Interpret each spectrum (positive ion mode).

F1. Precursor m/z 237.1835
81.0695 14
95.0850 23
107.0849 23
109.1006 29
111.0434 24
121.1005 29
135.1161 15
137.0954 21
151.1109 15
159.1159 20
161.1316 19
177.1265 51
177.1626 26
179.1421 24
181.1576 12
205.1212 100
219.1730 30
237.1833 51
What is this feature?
Composition C15H25O2+; not identified further. RT = 8.5 min.
Peak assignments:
81.0695 C6H9+
95.0850 C7H11+
107.0849 C8H11+
109.1006 C8H13+
111.0434 C6H7O2+
121.1005 C9H13+
135.1161 C10H15+
137.0954 C9H13O+
151.1109 C10H15O+ (loss of C5H10O)
159.1159 C12H15+ (loss of C3H10O2)
161.1316 C12H17+ (loss of C3H8O2)
177.1265 C12H17O+ (loss of C3H8O)
177.1626 C13H21+ (loss of C2H4O2)
179.1421 C12H19O+ (loss of C3H6O)
181.1576 C12H21O+ (loss of C3H4O)
219.1730 C15H23O+ (loss of H2O)
237.1833 C15H25O2+ precursor

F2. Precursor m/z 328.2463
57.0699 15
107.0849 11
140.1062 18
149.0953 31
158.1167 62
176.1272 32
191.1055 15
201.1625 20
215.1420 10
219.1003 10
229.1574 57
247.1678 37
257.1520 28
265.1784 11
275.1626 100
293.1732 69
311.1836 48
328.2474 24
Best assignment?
Best ion formula, uncertain: C18H34NO4+. RT = 8.4 min.
Peak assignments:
57.0699 C4H9+
107.0849 C8H11+
140.1062 C8H14NO+
149.0953 C10H13O+
158.1167 C8H16NO2+
176.1272 C8H18NO3+
201.1625 C15H21+
215.1420 C15H19O+
229.1574 C16H21O+ (loss of C2H13NO3)
247.1678 C16H23O2+ (loss of C2H11NO2)
265.1784 C16H25O3+ (loss of C2H9NO)
328.2474 C18H34NO4+ precursor

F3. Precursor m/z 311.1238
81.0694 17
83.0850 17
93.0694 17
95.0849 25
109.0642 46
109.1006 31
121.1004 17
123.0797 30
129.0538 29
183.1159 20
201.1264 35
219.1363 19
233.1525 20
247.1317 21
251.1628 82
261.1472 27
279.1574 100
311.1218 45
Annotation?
Likely formula C14H24O5 ([M+K]+, ion C14H24KO5+). This ion alone may not settle the call. RT = 8.3 min.
Peak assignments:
81.0694 C6H9+
83.0850 C6H11+
93.0694 C7H9+
95.0849 C7H11+
109.0642 C7H9O+
109.1006 C8H13+
121.1004 C9H13+
123.0797 C8H11O+
129.0538 C6H9O3+
201.1264 C14H17O+
219.1363 C14H19O2+ (loss of H5KO3)
311.1218 C14H24KO5+ precursor

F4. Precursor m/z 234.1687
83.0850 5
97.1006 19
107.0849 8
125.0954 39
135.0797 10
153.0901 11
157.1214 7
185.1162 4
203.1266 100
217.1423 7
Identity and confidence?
[M+NH4]+ of C11H20O4; best candidate, uncertain: Dimethyl azelate, COC(=O)CCCCCCCC(=O)OC. Class: Fatty Acyls. RT = 8.5 min.
Peak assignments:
83.0850 C6H11+
97.1006 C7H13+
107.0849 C8H11+
125.0954 C8H13O+
135.0797 C9H11O+ (loss of C2H13NO3)
153.0901 C9H13O2+ (loss of C2H11NO2)
157.1214 C9H17O2+ (loss of C2H7NO2)
203.1266 C10H19O4+ (loss of CH5N)
217.1423 C11H21O4+ (loss of NH3)
Structure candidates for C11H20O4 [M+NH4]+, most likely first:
Dimethyl azelate, COC(=O)CCCCCCCC(=O)OC: 0.52
10-Methoxy-10-oxodecanoic acid, COC(=O)CCCCCCCCC(=O)O: 0.06
none of these: 0.42

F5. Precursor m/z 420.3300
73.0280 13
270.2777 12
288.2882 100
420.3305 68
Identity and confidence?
Best ion formula, uncertain: C22H46NO6+. RT = 8.6 min.
Peak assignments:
73.0280 C3H5O2+
270.2777 C17H36NO+
288.2882 C17H38NO2+
420.3305 C22H46NO6+ precursor

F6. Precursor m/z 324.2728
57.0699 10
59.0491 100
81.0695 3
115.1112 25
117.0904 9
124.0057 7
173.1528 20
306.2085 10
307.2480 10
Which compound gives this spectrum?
Likely formula C16H34O5 ([M+NH4]+, ion C16H38NO5+). Class: Organooxygen compounds. RT = 8.6 min.
Peak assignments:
57.0699 C4H9+
59.0491 C3H7O+
115.1112 C7H15O+
117.0904 C6H13O2+
173.1528 C10H21O2+
Structure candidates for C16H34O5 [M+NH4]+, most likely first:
CCCCOCC(C)OCC(C)OCC(C)OCC(C)O: 0.30
3-[3-[3-(3-butoxypropoxy)propoxy]propoxy]propan-1-ol, CCCCOCCCOCCCOCCCOCCCO: 0.21
2-[2-[2-(2-butoxypropoxy)propoxy]propoxy]propan-1-ol, CCCCOC(C)COC(C)COC(C)COC(C)CO: 0.07
none of these: 0.42

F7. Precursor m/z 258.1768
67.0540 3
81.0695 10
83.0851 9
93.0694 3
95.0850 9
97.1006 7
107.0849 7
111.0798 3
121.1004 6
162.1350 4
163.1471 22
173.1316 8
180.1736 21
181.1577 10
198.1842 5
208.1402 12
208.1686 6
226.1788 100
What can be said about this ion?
Best ion formula, uncertain: C14H25O4+. What was isolated is the M+1 isotope of that ion. RT = 8.5 min

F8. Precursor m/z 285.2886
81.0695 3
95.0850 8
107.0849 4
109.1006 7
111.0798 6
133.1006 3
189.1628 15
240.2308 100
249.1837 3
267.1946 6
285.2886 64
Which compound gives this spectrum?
Likely N-[3-(Dimethylamino)propyl]dodecanamide, CCCCCCCCCCCC(=O)NCCCN(C)C or a close isomer (C17H36N2O, [M+H]+). RT = 8.6 min.
Peak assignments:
95.0850 C7H11+
109.1006 C8H13+
111.0798 C7H11O+
240.2308 C15H30NO+ (loss of C2H7N)
285.2886 C17H37N2O+ precursor
Structure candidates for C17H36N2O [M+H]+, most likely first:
N-[3-(Dimethylamino)propyl]dodecanamide, CCCCCCCCCCCC(=O)NCCCN(C)C: 0.73
none of these: 0.27

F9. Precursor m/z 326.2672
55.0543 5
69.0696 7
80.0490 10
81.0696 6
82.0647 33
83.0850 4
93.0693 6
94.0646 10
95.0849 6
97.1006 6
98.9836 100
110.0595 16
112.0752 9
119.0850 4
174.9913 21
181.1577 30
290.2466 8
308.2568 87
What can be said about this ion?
Likely formula C19H35NO3 ([M+H]+, ion C19H36NO3+). RT = 8.7 min.
Peak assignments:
55.0543 C4H7+
69.0696 C5H9+
80.0490 C5H6N+
81.0696 C6H9+
82.0647 C5H8N+
83.0850 C6H11+
93.0693 C7H9+
94.0646 C6H8N+
95.0849 C7H11+
97.1006 C7H13+
110.0595 C6H8NO+
112.0752 C6H10NO+
119.0850 C9H11+
181.1577 C12H21O+
290.2466 C19H32NO+ (loss of 2 H2O)
308.2568 C19H34NO2+ (loss of H2O)

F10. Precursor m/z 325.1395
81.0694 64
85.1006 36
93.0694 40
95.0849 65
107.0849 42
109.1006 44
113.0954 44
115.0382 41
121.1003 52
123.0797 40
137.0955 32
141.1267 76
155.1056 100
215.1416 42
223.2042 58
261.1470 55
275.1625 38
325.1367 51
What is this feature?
By mass alone: 155.1056 C9H15O2+, 141.1267 C9H17O+, 137.0955 C9H13O+, 123.0797 C8H11O+, 121.1003 C9H13+, 115.0382 C5H7O3+, 113.0954 C7H13O+, 109.1006 C8H13+, 107.0849 C8H11+, 95.0849 C7H11+, 93.0694 C7H9+, 85.1006 C6H13+, 81.0694 C6H9+. Ranked ion formulas (unconfirmed): C13H26O7P+ 0.33. RT = 8.4 min

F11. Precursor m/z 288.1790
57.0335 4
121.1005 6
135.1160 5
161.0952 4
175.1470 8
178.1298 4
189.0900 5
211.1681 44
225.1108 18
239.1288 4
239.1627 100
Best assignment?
Best ion formula, uncertain: C14H26NO5+. RT = 8.5 min

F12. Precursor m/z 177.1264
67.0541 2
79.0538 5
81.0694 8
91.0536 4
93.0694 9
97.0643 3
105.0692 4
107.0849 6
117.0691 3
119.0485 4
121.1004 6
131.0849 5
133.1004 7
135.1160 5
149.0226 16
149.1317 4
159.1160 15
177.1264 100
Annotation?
Composition C12H17O+; not identified further. RT = 8.5 min.
Peak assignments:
67.0541 C5H7+
79.0538 C6H7+ (loss of C6H10O)
81.0694 C6H9+ (loss of C6H8O)
91.0536 C7H7+ (loss of C5H10O)
93.0694 C7H9+ (loss of C5H8O)
97.0643 C6H9O+ (loss of C6H8)
105.0692 C8H9+ (loss of C4H8O)
107.0849 C8H11+ (loss of C4H6O)
117.0691 C9H9+ (loss of C3H8O)
119.0485 C8H7O+ (loss of C4H10)
121.1004 C9H13+ (loss of C3H4O)
131.0849 C10H11+ (loss of C2H6O)
133.1004 C10H13+ (loss of C2H4O)
135.1160 C10H15+ (loss of C2H2O)
149.1317 C11H17+ (loss of CO)
159.1160 C12H15+ (loss of H2O)
177.1264 C12H17O+ precursor

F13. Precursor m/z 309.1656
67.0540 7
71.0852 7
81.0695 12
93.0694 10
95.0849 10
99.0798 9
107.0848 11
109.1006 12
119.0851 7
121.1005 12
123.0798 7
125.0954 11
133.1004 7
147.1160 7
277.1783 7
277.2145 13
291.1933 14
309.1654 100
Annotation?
Likely formula C15H26O5 ([M+Na]+, ion C15H26NaO5+). This ion alone may not settle the call. RT = 8.5 min.
Peak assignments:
67.0540 C5H7+
71.0852 C5H11+
81.0695 C6H9+
93.0694 C7H9+
95.0849 C7H11+
99.0798 C6H11O+
107.0848 C8H11+
109.1006 C8H13+
119.0851 C9H11+
121.1005 C9H13+
123.0798 C8H11O+
125.0954 C8H13O+
133.1004 C10H13+
147.1160 C11H15+
309.1654 C15H26NaO5+ precursor

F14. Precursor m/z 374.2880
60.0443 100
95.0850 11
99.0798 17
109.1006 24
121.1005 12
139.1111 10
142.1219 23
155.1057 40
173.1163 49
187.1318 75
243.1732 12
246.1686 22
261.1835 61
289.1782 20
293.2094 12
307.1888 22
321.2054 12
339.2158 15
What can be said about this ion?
Best ion formula, uncertain: C20H40NO5+. RT = 8.3 min.
Peak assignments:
60.0443 C2H6NO+
95.0850 C7H11+
99.0798 C6H11O+
109.1006 C8H13+
121.1005 C9H13+
139.1111 C9H15O+
142.1219 C8H16NO+
155.1057 C9H15O2+
173.1163 C9H17O3+
187.1318 C10H19O3+
243.1732 C17H23O+
246.1686 C12H24NO4+
261.1835 C17H25O2+
293.2094 C18H29O3+ (loss of C2H11NO2)

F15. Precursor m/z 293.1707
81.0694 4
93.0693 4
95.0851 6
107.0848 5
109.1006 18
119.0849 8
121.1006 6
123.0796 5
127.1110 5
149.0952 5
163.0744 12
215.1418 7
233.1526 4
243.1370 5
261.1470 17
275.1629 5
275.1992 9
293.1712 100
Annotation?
Likely formula C15H26O4 ([M+Na]+, ion C15H26NaO4+). This ion alone may not settle the call. RT = 8.5 min.
Peak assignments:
81.0694 C6H9+
93.0693 C7H9+
95.0851 C7H11+
107.0848 C8H11+
109.1006 C8H13+
119.0849 C9H11+
121.1006 C9H13+
123.0796 C8H11O+
127.1110 C8H15O+
149.0952 C10H13O+
215.1418 C15H19O+ (loss of H7NaO3)
233.1526 C15H21O2+ (loss of H5NaO2)
293.1712 C15H26NaO4+ precursor

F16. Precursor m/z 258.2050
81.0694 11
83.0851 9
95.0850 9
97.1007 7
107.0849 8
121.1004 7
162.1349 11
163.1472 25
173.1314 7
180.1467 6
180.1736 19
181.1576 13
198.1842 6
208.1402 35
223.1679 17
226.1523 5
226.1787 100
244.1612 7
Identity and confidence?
Likely formula C14H27NO3 ([M+H]+, ion C14H28NO3+). RT = 8.4 min.
Peak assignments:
81.0694 C6H9+
83.0851 C6H11+
95.0850 C7H11+
97.1007 C7H13+
107.0849 C8H11+
121.1004 C9H13+
163.1472 C12H19+ (loss of C2H9NO3)
173.1314 C13H17+ (loss of CH11NO3)
180.1736 C12H22N+ (loss of C2H6O3)
181.1576 C12H21O+ (loss of C2H7NO2)
198.1842 C12H24NO+ (loss of C2H4O2)
223.1679 C14H23O2+ (loss of H2O + NH3)
226.1787 C13H24NO2+ (loss of CH4O)

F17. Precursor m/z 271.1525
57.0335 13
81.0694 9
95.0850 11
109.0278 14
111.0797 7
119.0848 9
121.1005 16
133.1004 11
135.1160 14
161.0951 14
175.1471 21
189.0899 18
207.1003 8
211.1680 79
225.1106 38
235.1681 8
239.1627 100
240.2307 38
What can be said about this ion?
Likely formula C14H22O5 ([M+H]+, ion C14H23O5+). RT = 8.5 min.
Peak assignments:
57.0335 C3H5O+
81.0694 C6H9+
95.0850 C7H11+
109.0278 C6H5O2+
111.0797 C7H11O+
119.0848 C9H11+
121.1005 C9H13+
133.1004 C10H13+
135.1160 C10H15+
161.0951 C11H13O+
175.1471 C13H19+ (loss of CH4O5)
189.0899 C12H13O2+ (loss of C2H10O3)
207.1003 C12H15O3+ (loss of C2H8O2)
225.1106 C12H17O4+ (loss of C2H6O)

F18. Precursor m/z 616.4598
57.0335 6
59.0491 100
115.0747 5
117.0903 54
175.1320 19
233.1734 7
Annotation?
Likely PPG (10), CC(O)COC(C)COC(C)COC(C)COC(C)COC(C)COC(C)COC(C)COC(C)COC(C)CO (C30H62O11, [M+NH4]+). Class: Organooxygen compounds. RT = 8.7 min.
Peak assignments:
57.0335 C3H5O+
59.0491 C3H7O+
115.0747 C6H11O2+
117.0903 C6H13O2+
175.1320 C9H19O3+
233.1734 C12H25O4+
Structure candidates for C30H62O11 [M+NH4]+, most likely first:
PPG (10), CC(O)COC(C)COC(C)COC(C)COC(C)COC(C)COC(C)COC(C)COC(C)COC(C)CO: 0.81
CC(O)COC(C)COC(C)COC(C)COC(C)COCC(C)OCC(C)OCC(C)OCC(C)OCC(C)O: 0.06
none of these: 0.13

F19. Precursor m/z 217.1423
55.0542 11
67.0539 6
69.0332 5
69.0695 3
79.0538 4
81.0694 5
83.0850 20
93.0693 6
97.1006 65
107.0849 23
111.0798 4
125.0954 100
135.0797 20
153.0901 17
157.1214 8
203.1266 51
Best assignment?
Likely Dimethyl azelate, COC(=O)CCCCCCCC(=O)OC (C11H20O4, [M+H]+). Class: Fatty Acyls. RT = 8.4 min.
Peak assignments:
55.0542 C4H7+
67.0539 C5H7+
69.0332 C4H5O+
79.0538 C6H7+
81.0694 C6H9+
83.0850 C6H11+
93.0693 C7H9+
97.1006 C7H13+
107.0849 C8H11+
125.0954 C8H13O+ (loss of C3H8O3)
135.0797 C9H11O+ (loss of C2H10O3)
153.0901 C9H13O2+ (loss of C2H8O2)
157.1214 C9H17O2+ (piece *CCCCCCCC(=O)OC)
203.1266 C10H19O4+ (loss of CH2)
Structure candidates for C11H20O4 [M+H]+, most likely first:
Dimethyl azelate, COC(=O)CCCCCCCC(=O)OC: 0.71
10-Methoxy-10-oxodecanoic acid, COC(=O)CCCCCCCCC(=O)O: 0.04
none of these: 0.25

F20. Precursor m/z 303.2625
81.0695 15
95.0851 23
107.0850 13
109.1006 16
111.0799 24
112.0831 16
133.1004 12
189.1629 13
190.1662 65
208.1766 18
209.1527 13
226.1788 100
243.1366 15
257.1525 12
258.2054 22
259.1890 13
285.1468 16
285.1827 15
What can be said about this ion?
Losses from the precursor: C2H7N to 258.2054. By mass alone: 95.0851 C7H11+, 81.0695 C6H9+. Ranked ion formulas (unconfirmed): C16H35N2O3+ 0.28. RT = 8.5 min

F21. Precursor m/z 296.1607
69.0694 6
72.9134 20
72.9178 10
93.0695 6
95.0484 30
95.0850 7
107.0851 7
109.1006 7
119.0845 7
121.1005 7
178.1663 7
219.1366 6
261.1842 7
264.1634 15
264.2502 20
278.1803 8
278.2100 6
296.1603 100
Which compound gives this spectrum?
Likely formula C14H27NO3 ([M+K]+, ion C14H27KNO3+). This ion alone may not settle the call. RT = 8.5 min.
Peak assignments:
69.0694 C5H9+
93.0695 C7H9+
95.0484 C6H7O+
95.0850 C7H11+
107.0851 C8H11+
109.1006 C8H13+
119.0845 C9H11+
121.1005 C9H13+
296.1603 C14H27KNO3+ precursor

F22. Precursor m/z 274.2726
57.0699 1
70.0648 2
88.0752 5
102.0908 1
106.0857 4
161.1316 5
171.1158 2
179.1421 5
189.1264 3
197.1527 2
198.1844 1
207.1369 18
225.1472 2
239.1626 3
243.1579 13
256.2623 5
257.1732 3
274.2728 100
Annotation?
Composition C16H36NO2+; not identified further. RT = 8.6 min

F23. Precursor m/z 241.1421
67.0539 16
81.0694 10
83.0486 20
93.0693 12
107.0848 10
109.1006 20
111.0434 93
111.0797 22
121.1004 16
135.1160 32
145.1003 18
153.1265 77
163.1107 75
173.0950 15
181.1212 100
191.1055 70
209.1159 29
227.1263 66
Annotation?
Likely formula C13H20O4 ([M+H]+, ion C13H21O4+). RT = 8.3 min.
Peak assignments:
67.0539 C5H7+
81.0694 C6H9+
83.0486 C5H7O+
93.0693 C7H9+
107.0848 C8H11+
109.1006 C8H13+
111.0434 C6H7O2+
111.0797 C7H11O+
121.1004 C9H13+
135.1160 C10H15+
145.1003 C11H13+ (loss of C2H8O4)
153.1265 C10H17O+ (loss of C3H4O3)
163.1107 C11H15O+ (loss of C2H6O3)
173.0950 C12H13O+ (loss of CH8O3)
181.1212 C11H17O2+ (loss of C2H4O2)
191.1055 C12H15O2+ (loss of CH6O2)
209.1159 C12H17O3+ (loss of CH4O)
227.1263 C12H19O4+ (loss of CH2)
Structure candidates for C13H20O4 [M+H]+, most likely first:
methyl 7-(3-hydroxy-5-oxocyclopenten-1-yl)heptanoate, COC(=O)CCCCCCC1=CC(O)CC1=O: 0.09
methyl 7-(2,5-dioxocyclopentyl)heptanoate, COC(=O)CCCCCCC1C(=O)CCC1=O: 0.09
methyl 7-(2-methyl-5-oxo-2H-furan-4-yl)heptanoate, COC(=O)CCCCCCC1=CC(C)OC1=O: 0.04
methyl 7-(4-hydroxy-5-oxocyclopenten-1-yl)heptanoate, COC(=O)CCCCCCC1=CCC(O)C1=O: 0.04
none of these: 0.74

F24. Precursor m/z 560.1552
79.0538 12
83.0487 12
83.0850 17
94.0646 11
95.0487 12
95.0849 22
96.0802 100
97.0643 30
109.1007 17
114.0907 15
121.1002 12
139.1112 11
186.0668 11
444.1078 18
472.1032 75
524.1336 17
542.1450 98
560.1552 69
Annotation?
Losses from the precursor: H2O to 542.1450, 2 H2O to 524.1336. Ranked ion formulas (unconfirmed): C27H30NO10S+ 0.79; C18H35KNO16+ 0.10. Under C27H30NO10S+: assigned ions: 542.1450 C27H28NO9S+, 524.1336 C27H26NO8S+, 472.1032 C23H22NO8S+, 444.1078 C22H22NO7S+, 139.1112 C9H15O+, 121.1002 C9H13+, 114.0907 C6H12NO+, 109.1007 C8H13+, 97.0643 C6H9O+, 96.0802 C6H10N+, 95.0849 C7H11+, 95.0487 C6H7O+, 94.0646 C6H8N+, 83.0850 C6H11+, 83.0487 C5H7O+, 79.0538 C6H7+. RT = 8.7 min

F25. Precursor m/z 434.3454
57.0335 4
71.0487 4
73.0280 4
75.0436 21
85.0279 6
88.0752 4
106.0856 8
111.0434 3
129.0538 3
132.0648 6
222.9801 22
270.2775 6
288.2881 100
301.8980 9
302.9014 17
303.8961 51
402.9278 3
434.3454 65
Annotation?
Best ion formula, uncertain: C23H48NO6+. This spectrum alone may not be enough to confirm it. RT = 8.4 min.
Peak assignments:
57.0335 C3H5O+
73.0280 C3H5O2+
75.0436 C3H7O2+
85.0279 C4H5O2+
270.2775 C17H36NO+
288.2881 C17H38NO2+
434.3454 C23H48NO6+ precursor

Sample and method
Listed for the study as a whole: environmental samples, Synechococcus
Acquired on: Q Exactive Plus
Preparation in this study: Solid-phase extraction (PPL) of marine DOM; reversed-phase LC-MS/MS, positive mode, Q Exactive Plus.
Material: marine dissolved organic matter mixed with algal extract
Method: positive mode MS2, Q Exactive Plus
Title: DOM Inter-Laboratory-LCMS-2021-Lab030
